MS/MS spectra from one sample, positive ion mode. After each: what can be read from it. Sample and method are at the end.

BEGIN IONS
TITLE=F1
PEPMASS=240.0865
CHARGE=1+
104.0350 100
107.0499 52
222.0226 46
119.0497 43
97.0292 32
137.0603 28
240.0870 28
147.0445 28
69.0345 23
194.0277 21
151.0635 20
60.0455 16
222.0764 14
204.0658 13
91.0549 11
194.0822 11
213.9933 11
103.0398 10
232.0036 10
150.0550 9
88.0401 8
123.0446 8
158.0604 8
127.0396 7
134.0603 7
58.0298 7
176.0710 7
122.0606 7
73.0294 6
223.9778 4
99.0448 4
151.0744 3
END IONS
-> Low-mass fragments fit 127.0396 C6H7O3+, 123.0446 C7H7O2+, 122.0606 C7H8NO+, 107.0499 C7H7O+, 104.0350 C3H6NO3+, 103.0398 C4H7O3+, 97.0292 C5H5O2+, 91.0549 C7H7+, 88.0401 C3H6NO2+, 73.0294 C3H5O2+, 69.0345 C4H5O+. No confident formula. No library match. Elutes at 386 s.

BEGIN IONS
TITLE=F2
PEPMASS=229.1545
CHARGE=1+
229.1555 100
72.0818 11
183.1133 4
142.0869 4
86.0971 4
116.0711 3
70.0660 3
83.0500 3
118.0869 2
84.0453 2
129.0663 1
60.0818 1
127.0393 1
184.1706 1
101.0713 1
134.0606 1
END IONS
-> Low-mass fragments fit 142.0869 C7H12NO2+, 129.0663 C5H9N2O2+, 118.0869 C5H12NO2+, 116.0711 C5H10NO2+, 86.0971 C5H12N+, 84.0453 C4H6NO+, 83.0500 C5H7O+, 72.0818 C4H10N+, 70.0660 C4H8N+, 60.0818 C3H10N+. No confident formula. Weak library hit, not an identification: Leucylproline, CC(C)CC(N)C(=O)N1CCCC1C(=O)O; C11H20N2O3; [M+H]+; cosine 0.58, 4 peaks. Elutes at 387 s.

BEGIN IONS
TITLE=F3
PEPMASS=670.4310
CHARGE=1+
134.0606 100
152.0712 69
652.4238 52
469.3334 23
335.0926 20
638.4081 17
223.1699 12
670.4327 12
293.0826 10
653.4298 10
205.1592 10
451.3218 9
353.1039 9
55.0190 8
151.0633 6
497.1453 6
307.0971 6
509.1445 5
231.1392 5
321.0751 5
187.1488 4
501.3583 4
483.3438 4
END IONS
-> Low-mass fragments fit 152.0712 C8H10NO2+. No confident formula. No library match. Elutes at 389 s.

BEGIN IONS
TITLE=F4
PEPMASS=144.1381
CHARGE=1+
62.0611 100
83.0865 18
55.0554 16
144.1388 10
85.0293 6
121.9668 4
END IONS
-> Low-mass fragments fit 83.0865 C6H11+. No confident formula. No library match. Elutes at 394 s.

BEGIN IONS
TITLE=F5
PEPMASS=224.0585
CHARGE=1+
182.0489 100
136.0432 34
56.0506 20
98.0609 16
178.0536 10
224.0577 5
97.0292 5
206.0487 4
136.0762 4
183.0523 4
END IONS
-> Low-mass fragments fit 98.0609 C5H8NO+. No confident formula. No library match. Elutes at 394 s.

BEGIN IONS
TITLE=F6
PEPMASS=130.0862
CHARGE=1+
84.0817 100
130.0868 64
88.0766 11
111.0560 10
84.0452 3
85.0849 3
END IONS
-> Low-mass fragments fit 88.0766 C4H10NO+, 84.0817 C5H10N+. No confident formula. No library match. Elutes at 396 s.

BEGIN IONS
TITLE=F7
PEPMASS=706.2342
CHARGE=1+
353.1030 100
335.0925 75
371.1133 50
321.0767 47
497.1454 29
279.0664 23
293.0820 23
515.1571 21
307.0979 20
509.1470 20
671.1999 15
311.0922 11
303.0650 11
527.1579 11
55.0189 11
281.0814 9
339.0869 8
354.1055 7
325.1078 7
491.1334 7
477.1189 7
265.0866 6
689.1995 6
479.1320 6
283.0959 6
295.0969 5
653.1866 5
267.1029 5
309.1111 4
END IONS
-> No confident formula. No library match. Elutes at 399 s.

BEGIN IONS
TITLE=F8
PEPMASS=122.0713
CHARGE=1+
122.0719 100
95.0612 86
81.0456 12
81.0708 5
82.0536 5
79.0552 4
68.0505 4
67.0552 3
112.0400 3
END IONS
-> Low-mass fragments fit 95.0612 C5H7N2+, 81.0456 C4H5N2+. No confident formula. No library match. Elutes at 399 s.

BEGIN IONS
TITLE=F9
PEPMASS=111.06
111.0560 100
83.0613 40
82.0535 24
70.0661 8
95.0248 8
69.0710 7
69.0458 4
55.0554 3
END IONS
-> No confident formula. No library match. Elutes at 399 s.

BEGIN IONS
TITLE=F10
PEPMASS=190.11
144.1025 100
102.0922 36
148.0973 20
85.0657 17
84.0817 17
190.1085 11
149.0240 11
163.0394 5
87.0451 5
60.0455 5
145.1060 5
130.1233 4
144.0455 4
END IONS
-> Low-mass fragments fit 102.0922 C5H12NO+, 85.0657 C5H9O+, 84.0817 C5H10N+. No confident formula. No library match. Elutes at 400 s.

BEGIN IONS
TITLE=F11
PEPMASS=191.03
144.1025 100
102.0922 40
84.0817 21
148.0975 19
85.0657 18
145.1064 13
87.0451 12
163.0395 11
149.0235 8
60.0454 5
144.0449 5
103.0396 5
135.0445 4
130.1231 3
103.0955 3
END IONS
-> Low-mass fragments fit 60.0454 C2H6NO+. No confident formula. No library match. Elutes at 401 s.

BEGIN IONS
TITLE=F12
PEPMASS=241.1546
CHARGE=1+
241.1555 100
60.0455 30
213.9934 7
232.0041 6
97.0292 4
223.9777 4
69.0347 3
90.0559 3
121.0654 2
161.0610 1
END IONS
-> Low-mass fragments fit 121.0654 C8H9O+, 97.0292 C5H5O2+, 90.0559 C3H8NO2+. No confident formula. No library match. Elutes at 404 s.

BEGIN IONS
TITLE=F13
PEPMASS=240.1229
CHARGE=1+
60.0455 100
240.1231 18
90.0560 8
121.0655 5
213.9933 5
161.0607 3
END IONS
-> Low-mass fragments fit 121.0655 C8H9O+, 90.0560 C3H8NO2+. No confident formula. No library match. Elutes at 405 s.

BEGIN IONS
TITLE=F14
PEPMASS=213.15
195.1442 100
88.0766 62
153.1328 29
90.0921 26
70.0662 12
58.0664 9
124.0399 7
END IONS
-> Low-mass fragments fit 90.0921 C4H12NO+. No confident formula. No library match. Elutes at 407 s.

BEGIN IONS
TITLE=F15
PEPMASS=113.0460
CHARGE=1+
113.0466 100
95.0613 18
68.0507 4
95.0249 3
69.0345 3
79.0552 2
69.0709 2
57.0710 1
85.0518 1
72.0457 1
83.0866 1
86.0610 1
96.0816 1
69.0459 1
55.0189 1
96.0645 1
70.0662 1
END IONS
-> No confident formula. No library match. Elutes at 410 s.

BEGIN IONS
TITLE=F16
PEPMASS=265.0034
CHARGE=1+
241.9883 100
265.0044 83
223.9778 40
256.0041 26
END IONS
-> Probably not a sample metabolite as such: iron adduct ion, FeC10H11NO4+. Confidence 0.57. Elutes at 412 s.

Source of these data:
Organism: Cellulomonas_sp
MS platform: Q Exactive
Study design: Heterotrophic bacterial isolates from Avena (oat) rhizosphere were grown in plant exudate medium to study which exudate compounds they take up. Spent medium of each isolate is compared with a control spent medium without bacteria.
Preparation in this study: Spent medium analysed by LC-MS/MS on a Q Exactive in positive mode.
This injection: treatment: bacterial isolate incubation in plant exudates; strain: URHD0024; material: spent medium; method: Q Exactive, positive mode, LC-MS/MS
Dataset: Avena isolates exudates uptake
MassIVE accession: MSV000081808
